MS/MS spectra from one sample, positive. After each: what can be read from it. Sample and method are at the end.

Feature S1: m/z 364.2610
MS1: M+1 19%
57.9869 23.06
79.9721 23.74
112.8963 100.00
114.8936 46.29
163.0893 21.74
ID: Tentative composition C18H39NO4P+. Possibly formed in the source. Much of the strong signal is not assigned to this ion. Eluted at 1.4 min. CE 35.

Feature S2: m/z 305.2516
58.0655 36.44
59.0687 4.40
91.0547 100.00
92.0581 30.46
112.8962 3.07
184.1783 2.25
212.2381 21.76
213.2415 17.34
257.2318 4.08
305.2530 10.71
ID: Unknown. The spectrum may be mixed. Eluted at 1.4 min. CE 35.

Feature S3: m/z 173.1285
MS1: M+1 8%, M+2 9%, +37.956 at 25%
52.0258 6.42
66.0280 5.72
72.0448 6.67 [C3H6NO+ loss of C5H11NO]
72.0813 48.58 [C4H10N+ loss of C4H7NO2]
90.9197 7.10
100.9844 6.51
112.8964 6.77
114.0919 100.00 [C6H12NO+ loss of C2H5NO]
114.8934 9.38
131.1186 35.99 [C6H15N2O+ loss of C2H2O]
ID: Likely N-(4-acetamidobutyl)acetamide, CC(=O)NCCCCNC(C)=O (C8H16N2O2, [M+H]+). Likely class: Carboxylic acids and derivatives. Eluted at 1.5 min. CE 35.
Chance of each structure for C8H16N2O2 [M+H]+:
  N-(4-acetamidobutyl)acetamide, CC(=O)NCCCCNC(C)=O (76%)
  other (24%)

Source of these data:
Source: Vibrio cholerae
MS platform: Thermo Fusion Orbitrap
Run details: material: bacterial cells; method: hilic pos; strain: N16961 background; factor: mutanat; sample source: Bacterial origin
Study: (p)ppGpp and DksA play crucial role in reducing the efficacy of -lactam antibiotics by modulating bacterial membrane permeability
